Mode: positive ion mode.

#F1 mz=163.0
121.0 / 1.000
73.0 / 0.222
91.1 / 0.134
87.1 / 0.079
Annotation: Reads as inorganic or metal-containing ion. This scan alone may not settle the call. tR 30.2 min. CE 35.

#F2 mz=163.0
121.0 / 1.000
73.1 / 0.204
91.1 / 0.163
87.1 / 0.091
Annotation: Reads as inorganic or metal-containing ion. This scan alone may not settle the call. tR 29.9 min. CE 35.

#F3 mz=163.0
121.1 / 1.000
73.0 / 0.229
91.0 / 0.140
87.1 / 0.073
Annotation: Reads as inorganic or metal-containing ion. This scan alone may not settle the call. tR 30.2 min. CE 35.

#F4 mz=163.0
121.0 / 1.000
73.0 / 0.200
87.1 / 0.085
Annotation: Reads as inorganic or metal-containing ion. This scan alone may not settle the call. tR 30.2 min. CE 35.

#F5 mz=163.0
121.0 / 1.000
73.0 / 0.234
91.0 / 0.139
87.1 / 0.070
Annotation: Reads as inorganic or metal-containing ion. This scan alone may not settle the call. tR 30.0 min. CE 35.

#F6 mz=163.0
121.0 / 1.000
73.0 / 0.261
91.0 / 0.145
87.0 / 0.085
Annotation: Reads as inorganic or metal-containing ion. This scan alone may not settle the call. tR 30.4 min. CE 35.

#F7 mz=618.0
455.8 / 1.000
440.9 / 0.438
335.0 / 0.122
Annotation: Reads as inorganic or metal-containing ion. tR 30.0 min. CE 35.

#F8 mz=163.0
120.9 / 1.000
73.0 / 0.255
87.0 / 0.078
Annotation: Reads as inorganic or metal-containing ion. This scan alone may not settle the call. tR 30.3 min. CE 35.

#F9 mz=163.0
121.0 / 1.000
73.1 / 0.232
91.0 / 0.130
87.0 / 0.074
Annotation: Reads as inorganic or metal-containing ion. This scan alone may not settle the call. tR 30.0 min. CE 35.

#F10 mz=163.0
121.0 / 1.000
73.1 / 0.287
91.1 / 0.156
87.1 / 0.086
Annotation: Reads as inorganic or metal-containing ion. This scan alone may not settle the call. tR 30.4 min. CE 35.

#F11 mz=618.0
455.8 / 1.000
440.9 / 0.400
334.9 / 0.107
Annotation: Reads as inorganic or metal-containing ion. tR 30.0 min. CE 35.

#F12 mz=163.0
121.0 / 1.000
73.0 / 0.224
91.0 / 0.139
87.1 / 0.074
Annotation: Reads as inorganic or metal-containing ion. This scan alone may not settle the call. tR 30.1 min. CE 35.

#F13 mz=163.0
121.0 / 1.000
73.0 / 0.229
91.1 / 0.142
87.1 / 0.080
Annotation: Reads as inorganic or metal-containing ion. This scan alone may not settle the call. tR 30.2 min. CE 35.

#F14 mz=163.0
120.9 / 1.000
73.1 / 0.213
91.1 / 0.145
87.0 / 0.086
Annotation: Reads as inorganic or metal-containing ion. tR 29.9 min. CE 35.

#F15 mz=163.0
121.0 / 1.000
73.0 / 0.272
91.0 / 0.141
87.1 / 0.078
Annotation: Reads as inorganic or metal-containing ion. This scan alone may not settle the call. tR 30.3 min. CE 35.

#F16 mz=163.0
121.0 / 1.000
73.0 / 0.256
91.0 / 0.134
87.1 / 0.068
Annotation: Reads as inorganic or metal-containing ion. This scan alone may not settle the call. tR 30.1 min. CE 35.

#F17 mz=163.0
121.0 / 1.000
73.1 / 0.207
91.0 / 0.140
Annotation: Reads as inorganic or metal-containing ion. This scan alone may not settle the call. tR 30.0 min. CE 35.

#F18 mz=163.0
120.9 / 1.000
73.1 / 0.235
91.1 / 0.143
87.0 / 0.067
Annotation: Reads as inorganic or metal-containing ion. This scan alone may not settle the call. tR 29.9 min. CE 35.

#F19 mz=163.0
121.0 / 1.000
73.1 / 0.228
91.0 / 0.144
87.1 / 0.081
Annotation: Reads as inorganic or metal-containing ion. This scan alone may not settle the call. tR 29.9 min. CE 35.

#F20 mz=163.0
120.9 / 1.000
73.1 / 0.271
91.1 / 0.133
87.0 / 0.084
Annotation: Reads as inorganic or metal-containing ion. This scan alone may not settle the call. tR 30.4 min. CE 35.

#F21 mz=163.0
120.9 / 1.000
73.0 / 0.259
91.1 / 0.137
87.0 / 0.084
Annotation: Reads as inorganic or metal-containing ion. This scan alone may not settle the call. tR 30.3 min. CE 35.

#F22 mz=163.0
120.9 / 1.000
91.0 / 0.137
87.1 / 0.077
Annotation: Reads as inorganic or metal-containing ion. This scan alone may not settle the call. tR 30.1 min. CE 35.

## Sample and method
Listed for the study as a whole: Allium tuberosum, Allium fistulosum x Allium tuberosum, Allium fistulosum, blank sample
Instrument: LTQ-FT (Thermo Fisher Scientific)
Sample metadata: organism: Allium tuberosum; cultivar: Kinumidori; tissue: leaf
Data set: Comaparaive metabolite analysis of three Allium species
